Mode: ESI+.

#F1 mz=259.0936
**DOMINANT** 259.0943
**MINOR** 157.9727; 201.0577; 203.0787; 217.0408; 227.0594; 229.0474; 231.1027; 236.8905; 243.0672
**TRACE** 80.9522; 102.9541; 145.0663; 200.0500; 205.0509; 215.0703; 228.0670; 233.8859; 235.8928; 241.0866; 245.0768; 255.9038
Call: The ion is C15H15O4+. This scan alone may not settle the call. RT 716 s.

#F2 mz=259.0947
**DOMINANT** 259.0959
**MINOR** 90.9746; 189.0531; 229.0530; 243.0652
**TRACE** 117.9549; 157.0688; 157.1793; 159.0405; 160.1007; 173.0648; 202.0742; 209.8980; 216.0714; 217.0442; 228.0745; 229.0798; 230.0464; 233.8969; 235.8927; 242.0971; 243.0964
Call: Ion formula probably C15H15O4+. RT 717 s.

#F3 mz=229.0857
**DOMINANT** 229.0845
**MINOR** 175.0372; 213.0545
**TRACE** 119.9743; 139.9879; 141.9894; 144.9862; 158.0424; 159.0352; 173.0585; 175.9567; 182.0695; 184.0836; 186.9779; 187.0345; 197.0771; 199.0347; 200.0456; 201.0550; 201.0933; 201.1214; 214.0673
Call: Ion formula probably C14H13O3+. RT 731 s.

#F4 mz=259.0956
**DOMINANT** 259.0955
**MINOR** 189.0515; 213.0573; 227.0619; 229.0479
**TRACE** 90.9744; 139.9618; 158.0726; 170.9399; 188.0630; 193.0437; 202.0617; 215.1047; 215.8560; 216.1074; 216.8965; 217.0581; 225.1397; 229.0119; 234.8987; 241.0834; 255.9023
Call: Ion C15H15O4+, likely [M+H]+ of C15H14O4; structure open. RT 731 s.

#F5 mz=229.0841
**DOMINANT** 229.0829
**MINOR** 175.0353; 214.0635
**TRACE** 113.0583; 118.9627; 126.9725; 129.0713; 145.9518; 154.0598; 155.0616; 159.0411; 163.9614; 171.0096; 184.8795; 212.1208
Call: The ion is C14H13O3+. This scan alone may not settle the call. RT 724 s.

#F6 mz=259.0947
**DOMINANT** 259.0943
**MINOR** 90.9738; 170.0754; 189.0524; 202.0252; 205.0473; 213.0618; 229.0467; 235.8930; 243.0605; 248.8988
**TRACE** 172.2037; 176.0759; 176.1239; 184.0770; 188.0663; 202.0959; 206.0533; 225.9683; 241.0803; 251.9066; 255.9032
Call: Ion formula probably C15H15O4+. RT 719 s.

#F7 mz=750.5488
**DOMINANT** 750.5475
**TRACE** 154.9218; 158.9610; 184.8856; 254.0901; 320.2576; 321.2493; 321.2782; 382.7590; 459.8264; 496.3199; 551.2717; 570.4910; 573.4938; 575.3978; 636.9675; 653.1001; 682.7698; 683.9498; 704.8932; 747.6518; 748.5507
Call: The ion is C41H77NNaO9+. This ion alone may not settle the call. RT 721 s.

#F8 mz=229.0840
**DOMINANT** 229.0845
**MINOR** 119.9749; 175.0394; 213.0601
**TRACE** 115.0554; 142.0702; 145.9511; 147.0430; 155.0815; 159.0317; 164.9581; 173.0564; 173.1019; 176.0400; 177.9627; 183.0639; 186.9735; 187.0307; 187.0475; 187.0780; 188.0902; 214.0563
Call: The ion is C14H13O3+. This scan alone may not settle the call. RT 728 s.

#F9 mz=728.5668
**DOMINANT** 276.2676 [C19H34N+]; 548.5051; 710.5577
**MAJOR** 549.5071; 711.5612
**MINOR** 259.2402 [C19H31+]; 272.2571 [C16H34NO2+]; 277.2729; 294.2793 [C19H36NO+]; 530.4921 [C35H64NO2+]; 712.5641
**TRACE** 247.2395 [C18H31+]; 260.2473; 264.2672 [C18H34N+]; 265.2814; 273.2621; 368.3169; 531.4944; 532.5056 [C35H66NO2+]; 548.4321; 550.5173 [C35H68NO3+]; 566.5173
Call: The ion is C41H78NO9+. (p = 1.00). RT 719 s.

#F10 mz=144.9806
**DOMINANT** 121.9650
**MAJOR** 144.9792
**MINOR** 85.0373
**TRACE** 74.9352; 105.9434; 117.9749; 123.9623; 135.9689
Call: Likely inorganic or metal-containing ion. (p = 0.80). RT 726 s.

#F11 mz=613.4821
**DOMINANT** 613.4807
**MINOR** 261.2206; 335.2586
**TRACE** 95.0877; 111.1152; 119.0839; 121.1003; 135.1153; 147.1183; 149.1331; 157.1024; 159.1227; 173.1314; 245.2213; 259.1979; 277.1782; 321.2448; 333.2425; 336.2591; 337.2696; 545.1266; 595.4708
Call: Ion formula probably C39H65O5+. RT 724 s.

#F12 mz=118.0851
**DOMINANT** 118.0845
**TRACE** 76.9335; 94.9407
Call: Ion formula probably C5H12NO2+. This scan alone may not settle the call. RT 725 s.

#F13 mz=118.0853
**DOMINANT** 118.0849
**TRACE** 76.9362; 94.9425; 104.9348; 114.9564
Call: The ion is C5H12NO2+. RT 716 s.

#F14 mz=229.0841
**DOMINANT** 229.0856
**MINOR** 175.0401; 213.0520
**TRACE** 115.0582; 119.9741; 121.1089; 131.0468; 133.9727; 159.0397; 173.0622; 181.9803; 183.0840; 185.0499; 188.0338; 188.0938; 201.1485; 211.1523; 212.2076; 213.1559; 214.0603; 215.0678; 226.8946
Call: The ion is C14H13O3+. RT 717 s.

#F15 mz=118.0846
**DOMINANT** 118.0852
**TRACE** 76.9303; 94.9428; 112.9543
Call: Ion formula probably C5H12NO2+. This scan alone may not settle the call. RT 717 s.

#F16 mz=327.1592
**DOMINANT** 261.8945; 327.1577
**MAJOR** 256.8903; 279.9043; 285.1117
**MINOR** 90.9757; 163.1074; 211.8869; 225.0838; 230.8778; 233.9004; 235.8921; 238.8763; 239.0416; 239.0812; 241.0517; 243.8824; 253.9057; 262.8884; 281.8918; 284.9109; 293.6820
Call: Ion formula probably C20H23O4+. This scan alone may not settle the call. Much of the strong signal is not assigned to this ion. RT 731 s.

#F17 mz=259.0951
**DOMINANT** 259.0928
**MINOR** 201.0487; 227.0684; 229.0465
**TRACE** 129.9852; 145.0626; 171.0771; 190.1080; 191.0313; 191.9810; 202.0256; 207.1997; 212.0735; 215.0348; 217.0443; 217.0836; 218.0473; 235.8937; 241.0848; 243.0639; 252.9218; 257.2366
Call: The ion is C15H15O4+. RT 719 s.

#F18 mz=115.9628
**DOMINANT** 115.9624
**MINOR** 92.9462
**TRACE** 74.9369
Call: Likely inorganic or metal-containing ion. This scan alone may not settle the call. (p = 0.78). RT 707 s.

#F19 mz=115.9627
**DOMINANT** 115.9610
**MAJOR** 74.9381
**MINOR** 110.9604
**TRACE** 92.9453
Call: Likely inorganic or metal-containing ion. (p = 0.80). RT 706 s.

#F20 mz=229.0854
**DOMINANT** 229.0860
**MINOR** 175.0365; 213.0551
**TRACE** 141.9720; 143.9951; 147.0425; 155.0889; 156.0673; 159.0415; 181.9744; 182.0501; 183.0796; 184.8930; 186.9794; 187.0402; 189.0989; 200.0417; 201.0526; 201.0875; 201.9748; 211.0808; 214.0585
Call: Ion C14H13O3+, likely [M+H]+ of C14H12O3; structure open. RT 730 s.

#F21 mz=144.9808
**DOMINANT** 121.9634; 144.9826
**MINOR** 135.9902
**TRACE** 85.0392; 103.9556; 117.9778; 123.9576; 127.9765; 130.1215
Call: Likely inorganic or metal-containing ion. (p = 0.80). RT 730 s.

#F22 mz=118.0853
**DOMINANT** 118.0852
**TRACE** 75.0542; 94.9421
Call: Ion formula probably C5H12NO2+. This scan alone may not settle the call. RT 729 s.

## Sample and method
Organism: Citrus sinensis
Mass spectrometer: maXis 4G
Study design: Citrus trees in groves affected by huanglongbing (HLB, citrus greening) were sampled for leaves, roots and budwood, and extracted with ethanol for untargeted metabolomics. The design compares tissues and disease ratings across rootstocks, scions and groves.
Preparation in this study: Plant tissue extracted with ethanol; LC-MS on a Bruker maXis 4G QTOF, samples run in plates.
Sample: genotype: rootstock: Sour Orange; health: Sick; strain: Parson Brown; material: Roots; hlb disease rating: 3
Study: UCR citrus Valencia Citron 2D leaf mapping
